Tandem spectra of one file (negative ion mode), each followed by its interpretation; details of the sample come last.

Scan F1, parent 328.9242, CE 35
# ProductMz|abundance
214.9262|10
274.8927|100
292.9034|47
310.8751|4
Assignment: Likely inorganic or metal-containing ion. Estimated probability 0.80. tR 14.5 min.

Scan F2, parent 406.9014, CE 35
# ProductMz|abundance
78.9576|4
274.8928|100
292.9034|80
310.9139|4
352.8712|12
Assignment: Likely inorganic or metal-containing ion. Estimated probability 0.80. tR 14.6 min.

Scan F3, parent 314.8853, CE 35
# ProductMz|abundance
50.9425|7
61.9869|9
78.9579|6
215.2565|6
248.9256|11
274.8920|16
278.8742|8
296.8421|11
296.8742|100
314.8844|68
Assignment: Likely inorganic or metal-containing ion. This scan alone may not settle the call. Estimated probability 0.78. tR 14.6 min.

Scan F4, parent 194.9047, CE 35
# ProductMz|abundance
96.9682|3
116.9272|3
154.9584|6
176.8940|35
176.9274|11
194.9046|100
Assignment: Likely inorganic or metal-containing ion. Estimated probability 0.80. tR 14.6 min.

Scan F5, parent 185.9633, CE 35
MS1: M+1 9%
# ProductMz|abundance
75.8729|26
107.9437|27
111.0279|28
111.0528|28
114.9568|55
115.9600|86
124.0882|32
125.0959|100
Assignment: Likely inorganic or metal-containing ion. This scan alone may not settle the call. Estimated probability 0.78. tR 14.8 min.

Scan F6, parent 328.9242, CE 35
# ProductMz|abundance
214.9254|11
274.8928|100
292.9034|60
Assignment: Likely inorganic or metal-containing ion. Estimated probability 0.80. tR 14.9 min.

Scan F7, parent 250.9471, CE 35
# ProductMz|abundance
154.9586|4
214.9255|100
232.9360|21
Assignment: Likely inorganic or metal-containing ion. Estimated probability 0.80. tR 14.9 min.

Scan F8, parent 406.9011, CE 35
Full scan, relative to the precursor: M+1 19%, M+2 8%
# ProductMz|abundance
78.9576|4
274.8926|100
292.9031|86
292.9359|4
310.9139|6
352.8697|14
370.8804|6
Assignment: Likely inorganic or metal-containing ion. Estimated probability 0.80. tR 15.0 min.

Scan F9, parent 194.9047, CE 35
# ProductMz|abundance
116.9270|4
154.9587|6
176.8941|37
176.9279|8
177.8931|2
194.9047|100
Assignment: Likely inorganic or metal-containing ion. Estimated probability 0.80. tR 15.0 min.

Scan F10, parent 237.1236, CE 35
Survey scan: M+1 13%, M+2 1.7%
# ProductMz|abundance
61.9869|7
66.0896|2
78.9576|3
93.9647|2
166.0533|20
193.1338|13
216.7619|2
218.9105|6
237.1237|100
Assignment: Ion formula probably C12H17N2O3-. This scan alone may not settle the call. tR 15.1 min.

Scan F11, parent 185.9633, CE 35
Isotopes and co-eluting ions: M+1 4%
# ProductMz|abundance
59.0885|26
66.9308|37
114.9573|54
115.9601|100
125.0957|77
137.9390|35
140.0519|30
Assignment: Likely inorganic or metal-containing ion. Estimated probability 0.80. tR 15.2 min.

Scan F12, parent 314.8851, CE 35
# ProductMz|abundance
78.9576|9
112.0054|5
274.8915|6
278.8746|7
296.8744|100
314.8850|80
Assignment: Likely inorganic or metal-containing ion. This scan alone may not settle the call. Estimated probability 0.78. tR 15.2 min.

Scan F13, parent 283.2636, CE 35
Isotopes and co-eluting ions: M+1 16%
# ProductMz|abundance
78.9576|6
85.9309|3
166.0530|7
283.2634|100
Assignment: Composition C18H35O2-; not identified further. tR 15.2 min.

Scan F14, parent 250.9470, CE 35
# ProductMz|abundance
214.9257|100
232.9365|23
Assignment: Likely inorganic or metal-containing ion. Estimated probability 0.80. tR 15.3 min.

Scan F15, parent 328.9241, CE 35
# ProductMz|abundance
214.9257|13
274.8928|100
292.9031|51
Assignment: Likely inorganic or metal-containing ion. Estimated probability 0.80. tR 15.4 min.

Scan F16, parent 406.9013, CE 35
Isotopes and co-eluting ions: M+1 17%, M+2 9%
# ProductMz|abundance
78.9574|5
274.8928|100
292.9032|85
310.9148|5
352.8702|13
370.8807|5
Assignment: Likely inorganic or metal-containing ion. Estimated probability 0.80. tR 15.4 min.

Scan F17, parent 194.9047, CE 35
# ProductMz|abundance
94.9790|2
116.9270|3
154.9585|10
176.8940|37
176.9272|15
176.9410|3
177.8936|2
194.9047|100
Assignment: Likely inorganic or metal-containing ion. Estimated probability 0.80. tR 15.5 min.

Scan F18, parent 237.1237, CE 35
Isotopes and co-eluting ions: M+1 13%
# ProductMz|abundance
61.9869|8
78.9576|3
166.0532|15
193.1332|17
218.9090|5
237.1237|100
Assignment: Ion formula probably C12H17N2O3-. This scan alone may not settle the call. tR 15.5 min.

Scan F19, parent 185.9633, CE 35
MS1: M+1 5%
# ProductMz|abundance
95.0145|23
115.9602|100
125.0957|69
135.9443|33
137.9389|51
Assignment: Likely inorganic or metal-containing ion. Estimated probability 0.80. tR 15.6 min.

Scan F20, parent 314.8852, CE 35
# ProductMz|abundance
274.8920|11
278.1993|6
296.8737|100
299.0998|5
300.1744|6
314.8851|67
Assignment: Likely inorganic or metal-containing ion. This scan alone may not settle the call. Estimated probability 0.78. tR 15.6 min.

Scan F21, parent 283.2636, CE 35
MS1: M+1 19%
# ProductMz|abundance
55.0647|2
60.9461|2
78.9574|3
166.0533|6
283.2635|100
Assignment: Composition C18H35O2-; not identified further. tR 15.6 min.

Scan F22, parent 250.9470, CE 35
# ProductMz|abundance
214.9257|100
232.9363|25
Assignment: Likely inorganic or metal-containing ion. Estimated probability 0.80. tR 15.7 min.

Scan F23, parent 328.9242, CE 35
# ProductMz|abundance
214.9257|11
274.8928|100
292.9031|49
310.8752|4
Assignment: Likely inorganic or metal-containing ion. Estimated probability 0.80. tR 15.8 min.

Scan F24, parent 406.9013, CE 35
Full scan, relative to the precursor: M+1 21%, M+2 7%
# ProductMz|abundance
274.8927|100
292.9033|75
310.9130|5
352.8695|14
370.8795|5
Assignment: Likely inorganic or metal-containing ion. Estimated probability 0.80. tR 15.8 min.

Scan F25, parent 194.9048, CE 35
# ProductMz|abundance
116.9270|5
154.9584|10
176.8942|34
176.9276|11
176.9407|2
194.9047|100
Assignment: Likely inorganic or metal-containing ion. Estimated probability 0.80. tR 15.9 min.

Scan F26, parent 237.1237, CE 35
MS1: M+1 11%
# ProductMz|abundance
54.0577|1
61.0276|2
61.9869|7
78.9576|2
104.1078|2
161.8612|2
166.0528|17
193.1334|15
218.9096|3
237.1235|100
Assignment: Ion formula probably C12H17N2O3-. This scan alone may not settle the call. tR 15.9 min.

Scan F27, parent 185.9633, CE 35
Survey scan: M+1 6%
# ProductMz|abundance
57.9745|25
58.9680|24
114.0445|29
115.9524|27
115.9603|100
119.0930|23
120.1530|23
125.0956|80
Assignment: Likely inorganic or metal-containing ion. This scan alone may not settle the call. Estimated probability 0.78. tR 16.0 min.

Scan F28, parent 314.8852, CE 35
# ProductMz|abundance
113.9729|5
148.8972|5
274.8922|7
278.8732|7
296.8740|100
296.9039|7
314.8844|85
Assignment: Likely inorganic or metal-containing ion. This scan alone may not settle the call. Estimated probability 0.78. tR 16.0 min.

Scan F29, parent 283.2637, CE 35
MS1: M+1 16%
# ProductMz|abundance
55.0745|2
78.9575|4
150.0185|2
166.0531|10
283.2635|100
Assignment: Composition C18H35O2-; not identified further. tR 16.0 min.

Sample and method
Species: Mus musculus
MS platform: Thermo Q Exactive Orbitrap
Preparation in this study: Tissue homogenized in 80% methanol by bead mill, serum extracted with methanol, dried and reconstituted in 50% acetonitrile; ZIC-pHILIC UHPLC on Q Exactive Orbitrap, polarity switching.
This injection: health: normal pregnancy (euglycemic); material: fetal brain; genotype: wild type dam; time: embryonic day 15; treatment: 13C-glucose infusion of dam for 3 hours
Data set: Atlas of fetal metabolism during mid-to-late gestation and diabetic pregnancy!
